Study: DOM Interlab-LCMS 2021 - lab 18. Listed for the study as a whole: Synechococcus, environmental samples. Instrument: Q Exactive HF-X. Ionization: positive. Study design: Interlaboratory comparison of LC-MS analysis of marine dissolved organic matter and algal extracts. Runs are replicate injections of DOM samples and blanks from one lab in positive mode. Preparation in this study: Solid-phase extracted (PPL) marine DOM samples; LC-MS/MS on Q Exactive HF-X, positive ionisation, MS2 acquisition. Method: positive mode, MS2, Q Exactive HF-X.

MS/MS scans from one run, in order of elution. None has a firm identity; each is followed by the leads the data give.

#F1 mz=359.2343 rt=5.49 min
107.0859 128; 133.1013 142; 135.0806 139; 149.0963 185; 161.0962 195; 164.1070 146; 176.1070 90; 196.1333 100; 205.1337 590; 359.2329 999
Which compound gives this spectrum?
Formula candidates: C21H31N2O3+, score 0.45. Low-mass fragments fit 133.1013 C10H13+, 107.0859 C8H11+.

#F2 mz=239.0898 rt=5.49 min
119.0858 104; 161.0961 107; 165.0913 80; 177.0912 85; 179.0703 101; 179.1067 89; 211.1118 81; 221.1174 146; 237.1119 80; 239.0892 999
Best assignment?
Best ion formula, uncertain: C10H16NaO5+. This scan alone may not settle the call.

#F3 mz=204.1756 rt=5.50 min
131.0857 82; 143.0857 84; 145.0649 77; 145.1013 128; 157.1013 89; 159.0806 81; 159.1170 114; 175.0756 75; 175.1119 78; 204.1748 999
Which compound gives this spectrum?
Best ion formula, uncertain: C14H22N+.

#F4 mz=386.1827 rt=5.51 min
203.1068 476 C13H15O2+; 245.1174 520 C15H17O3+; 253.1221 475 C17H17O2+; 281.1164 466; 291.1226 515 C16H19O5+; 305.1373 514 C17H21O5+; 319.1180 526 C17H19O6+; 333.1329 484 C18H21O6+; 351.1428 999 C18H23O7+; 354.1909 551
Identity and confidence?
Best ion formula, uncertain: C18H28NO8+. (p = 0.58)

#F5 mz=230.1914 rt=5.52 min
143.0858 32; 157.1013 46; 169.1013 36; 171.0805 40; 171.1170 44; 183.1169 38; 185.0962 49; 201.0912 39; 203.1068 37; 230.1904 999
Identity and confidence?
Best ion formula, uncertain: C16H24N+.

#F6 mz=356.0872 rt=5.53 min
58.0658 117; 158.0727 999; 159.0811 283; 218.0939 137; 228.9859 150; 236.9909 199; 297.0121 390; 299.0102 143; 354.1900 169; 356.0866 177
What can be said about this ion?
Likely calcium adduct ion: CaC11H21N2O7Na+. (p = 0.62)

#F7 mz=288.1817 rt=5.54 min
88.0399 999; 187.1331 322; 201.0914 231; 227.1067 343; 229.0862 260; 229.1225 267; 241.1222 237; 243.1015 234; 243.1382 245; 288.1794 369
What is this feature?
Ion C14H26NO5+, likely [M+H]+ of C14H25NO5; structure open.

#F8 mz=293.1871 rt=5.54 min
86.0970 772 C5H12N+; 120.0810 427 C8H10N+; 173.0963 115 C12H13O+; 180.1020 999 C10H14NO2+; 187.1117 110 C13H15O+; 189.0912 115 C12H13O2+; 233.1175 126 C14H17O3+; 247.1324 104 C15H19O3+; 275.1270 110; 293.1868 162 C16H25N2O3+ (precursor)
What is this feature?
Tentatively COC(=O)C(Cc1ccccc1)NC(=O)C(N)CC(C)C or a related isomer (C16H24N2O3, [M+H]+). Class: Carboxylic acids and derivatives. (p = 0.52).
Possible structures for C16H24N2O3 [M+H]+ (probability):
  COC(=O)C(Cc1ccccc1)NC(=O)C(N)CC(C)C 0.39
  something else 0.61

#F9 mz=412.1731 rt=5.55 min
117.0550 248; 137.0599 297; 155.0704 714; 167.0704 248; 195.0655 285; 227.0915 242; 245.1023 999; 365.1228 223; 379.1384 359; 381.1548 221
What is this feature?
Formula candidates: C18H26N3O8+, score 0.29. Low-mass fragments fit 117.0550 C5H9O3+.

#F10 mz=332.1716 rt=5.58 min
109.0651 382 C7H9O+; 111.0445 388 C6H7O2+; 167.1068 520 C10H15O2+; 169.0860 999 C9H13O3+; 191.1069 402 C12H15O2+; 227.1070 402; 237.1123 410 C13H17O4+; 255.1228 418 C13H19O5+; 273.1113 422; 287.1272 437
Identity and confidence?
Ion C15H26NO7+, likely [M+NH4]+ of C15H22O7; structure open. (p = 0.84)

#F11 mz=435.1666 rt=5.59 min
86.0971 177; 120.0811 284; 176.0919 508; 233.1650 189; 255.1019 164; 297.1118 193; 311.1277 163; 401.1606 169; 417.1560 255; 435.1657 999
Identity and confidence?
Losses from the precursor: H2O to 417.1560, C6H12O6 to 255.1019. Low-mass fragments fit 120.0811 C8H10N+, 86.0971 C5H12N+. Often a marker: 120.0811 (phenylalanine immonium), 86.0971 (leucine or isoleucine immonium); isomers are possible.

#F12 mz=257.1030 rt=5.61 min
121.0651 556 C8H9O+; 137.0599 272 C8H9O2+; 149.0599 276 C9H9O2+; 165.0548 558 C9H9O3+; 179.0705 311 C10H11O3+; 193.0498 999 C10H9O4+; 197.0959 311; 207.0654 400 C11H11O4+; 225.0760 842 C11H13O5+; 255.1374 353
Best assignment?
Ion C12H17O6+, likely [M+H]+ of C12H16O6; structure open. (p = 0.84)

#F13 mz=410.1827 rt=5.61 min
201.0911 532 C13H13O2+; 227.1064 652 C15H15O2+; 243.1016 547 C15H15O3+; 259.0966 569 C15H15O4+; 285.1116 551 C17H17O4+; 315.1224 544 C18H19O5+; 329.1371 535; 375.1439 999 C20H23O7+; 393.1548 966 C20H25O8+; 410.1823 931 C20H28NO8+ (precursor)
Which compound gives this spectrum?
Best ion formula, uncertain: C20H28NO8+. (p = 0.57)

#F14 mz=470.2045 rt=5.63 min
255.1021 411 C16H15O3+; 271.0960 403; 287.1285 390 C17H19O4+; 375.1445 389 C20H23O7+; 389.1600 407 C21H25O7+; 396.1776 412 C20H28O8+•; 403.1393 395 C21H23O8+; 417.1546 451 C22H25O8+; 435.1649 999 C22H27O9+; 453.1753 451 C22H29O10+
Best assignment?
Best ion formula, uncertain: C22H32NO10+. (p = 0.82)

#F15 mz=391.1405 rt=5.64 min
215.1070 200 C14H15O2+; 227.1067 221 C15H15O2+; 241.1219 213 C16H17O2+; 269.1176 201 C17H17O3+; 285.1122 212 C17H17O4+; 345.1318 208; 373.1646 209; 389.1614 277; 389.2513 225; 391.1384 999 C20H23O8+ (precursor)
What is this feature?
Composition C20H23O8+; not identified further. (p = 0.95)
